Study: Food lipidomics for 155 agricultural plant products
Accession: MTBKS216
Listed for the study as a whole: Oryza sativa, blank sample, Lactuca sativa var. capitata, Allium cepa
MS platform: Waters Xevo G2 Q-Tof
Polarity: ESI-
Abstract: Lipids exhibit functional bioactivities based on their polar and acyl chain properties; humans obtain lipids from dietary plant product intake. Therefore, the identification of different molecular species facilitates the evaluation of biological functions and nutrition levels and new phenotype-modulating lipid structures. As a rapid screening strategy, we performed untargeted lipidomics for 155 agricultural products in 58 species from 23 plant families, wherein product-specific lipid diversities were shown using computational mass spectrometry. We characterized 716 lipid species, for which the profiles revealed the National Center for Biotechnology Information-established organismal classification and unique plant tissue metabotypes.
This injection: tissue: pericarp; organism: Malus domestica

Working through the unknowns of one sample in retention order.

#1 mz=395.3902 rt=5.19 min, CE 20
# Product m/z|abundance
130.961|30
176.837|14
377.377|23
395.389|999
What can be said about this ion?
Tentative composition C26H51O2-.

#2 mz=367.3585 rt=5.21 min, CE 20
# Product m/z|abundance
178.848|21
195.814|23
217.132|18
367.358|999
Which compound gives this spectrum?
Tentative composition C24H47O2-.

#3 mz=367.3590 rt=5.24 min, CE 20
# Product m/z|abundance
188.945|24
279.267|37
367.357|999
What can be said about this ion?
Tentative composition C24H47O2-. Possibly formed in the source. (p = 0.53).
Peak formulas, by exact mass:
- 367.357 = C24H47O2- (precursor)
- 279.267 = C19H35O-

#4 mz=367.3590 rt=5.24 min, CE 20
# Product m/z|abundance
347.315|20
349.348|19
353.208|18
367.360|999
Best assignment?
Tentative composition C24H47O2-.

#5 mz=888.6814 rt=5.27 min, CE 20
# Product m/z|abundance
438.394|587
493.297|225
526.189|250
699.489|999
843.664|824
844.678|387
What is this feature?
Composition C49H94NO12-; not identified further. Class: Sphingolipids. This scan alone may not settle the call. (p = 0.98).
Peak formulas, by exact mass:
- 843.664 = C48H91O11-
- 438.394 = C27H52NO3-

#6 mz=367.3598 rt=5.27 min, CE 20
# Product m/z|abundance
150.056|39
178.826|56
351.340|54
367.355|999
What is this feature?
Tentative composition C24H47O2-. Possibly formed in the source.

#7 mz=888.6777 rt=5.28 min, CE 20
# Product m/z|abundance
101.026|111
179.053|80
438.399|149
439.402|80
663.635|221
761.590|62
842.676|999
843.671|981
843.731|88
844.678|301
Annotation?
Composition C49H94NO12-; not identified further. Class: Sphingolipids. This scan alone may not settle the call. (p = 0.98).
Peak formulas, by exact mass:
- 842.676 = C48H92NO10-
- 761.590 = C46H81O8-
- 663.635 = C43H83O4-
- 438.399 = C27H52NO3-
- 101.026 = C4H5O3-

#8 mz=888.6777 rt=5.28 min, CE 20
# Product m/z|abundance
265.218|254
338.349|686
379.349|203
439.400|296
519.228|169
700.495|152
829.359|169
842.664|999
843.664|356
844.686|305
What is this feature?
Composition C49H94NO12-; not identified further. This scan alone may not settle the call.

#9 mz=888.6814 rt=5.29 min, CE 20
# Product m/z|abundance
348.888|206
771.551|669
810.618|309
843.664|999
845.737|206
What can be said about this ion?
Composition C49H94NO12-; not identified further. Class: Sphingolipids. This scan alone may not settle the call. (p = 0.98).
Peak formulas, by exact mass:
- 843.664 = C48H91O11-
- 810.618 = C46H84NO10-

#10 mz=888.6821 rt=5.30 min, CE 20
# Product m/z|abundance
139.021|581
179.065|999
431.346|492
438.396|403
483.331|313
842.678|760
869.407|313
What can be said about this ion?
Tentative composition C49H94NO12-. (p = 0.61).
Peak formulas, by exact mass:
- 842.678 = C48H92NO10-
- 438.396 = C27H52NO3-

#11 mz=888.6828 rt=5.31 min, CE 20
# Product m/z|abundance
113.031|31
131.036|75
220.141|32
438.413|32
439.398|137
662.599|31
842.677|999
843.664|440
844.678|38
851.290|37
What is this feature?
Composition C49H94NO12-; not identified further. Class: Sphingolipids. This scan alone may not settle the call. (p = 0.98).
Peak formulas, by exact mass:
- 843.664 = C48H91O11-
- 842.677 = C48H92NO10-
- 439.398 = C31H51O-
- 131.036 = C5H7O4-

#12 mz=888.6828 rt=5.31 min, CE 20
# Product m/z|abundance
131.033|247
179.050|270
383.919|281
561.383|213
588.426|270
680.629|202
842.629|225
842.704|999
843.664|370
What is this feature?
Composition C49H94NO12-; not identified further. This scan alone may not settle the call.

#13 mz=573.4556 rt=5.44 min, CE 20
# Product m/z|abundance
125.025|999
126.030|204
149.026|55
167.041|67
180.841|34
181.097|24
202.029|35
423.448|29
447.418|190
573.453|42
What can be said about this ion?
[M-H]- of C36H62O5; a weak lead is 2-heptacosyl-2,5,7-trihydroxy-3H-chromen-4-one, CCCCCCCCCCCCCCCCCCCCCCCCCCCC1(O)CC(=O)c2c(O)cc(O)cc2O1 or something close to it. (p = 0.65).
Structure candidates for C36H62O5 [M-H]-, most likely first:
- 2-heptacosyl-2,5,7-trihydroxy-3H-chromen-4-one, CCCCCCCCCCCCCCCCCCCCCCCCCCCC1(O)CC(=O)c2c(O)cc(O)cc2O1 65%
- not listed 35%
Peak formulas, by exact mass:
- 573.453 = C36H61O5- (precursor)
- 447.418 = C30H55O2-
- 149.026 = C8H5O3-
- 125.025 = C6H5O3-

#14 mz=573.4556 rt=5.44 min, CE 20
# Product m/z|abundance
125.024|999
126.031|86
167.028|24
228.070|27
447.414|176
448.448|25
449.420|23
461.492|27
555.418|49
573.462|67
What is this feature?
[M-H]- of C36H62O5; a weak lead is 2-heptacosyl-2,5,7-trihydroxy-3H-chromen-4-one, CCCCCCCCCCCCCCCCCCCCCCCCCCCC1(O)CC(=O)c2c(O)cc(O)cc2O1 or something close to it. (p = 0.65).
Structure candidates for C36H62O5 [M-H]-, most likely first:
- 2-heptacosyl-2,5,7-trihydroxy-3H-chromen-4-one, CCCCCCCCCCCCCCCCCCCCCCCCCCCC1(O)CC(=O)c2c(O)cc(O)cc2O1 65%
- not listed 35%
Peak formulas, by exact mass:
- 125.024 = C6H5O3-

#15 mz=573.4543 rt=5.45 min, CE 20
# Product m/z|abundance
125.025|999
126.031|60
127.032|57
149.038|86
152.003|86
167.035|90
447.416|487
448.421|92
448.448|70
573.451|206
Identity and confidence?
[M-H]- of C36H62O5; a weak lead is 2-heptacosyl-2,5,7-trihydroxy-3H-chromen-4-one, CCCCCCCCCCCCCCCCCCCCCCCCCCCC1(O)CC(=O)c2c(O)cc(O)cc2O1 or something close to it. This scan alone may not settle the call. (p = 0.60).
Structure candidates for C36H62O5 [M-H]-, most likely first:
- 2-heptacosyl-2,5,7-trihydroxy-3H-chromen-4-one, CCCCCCCCCCCCCCCCCCCCCCCCCCCC1(O)CC(=O)c2c(O)cc(O)cc2O1 60%
- not listed 40%
Peak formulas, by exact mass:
- 573.451 = C36H61O5- (precursor)
- 167.035 = C8H7O4-
- 125.025 = C6H5O3-
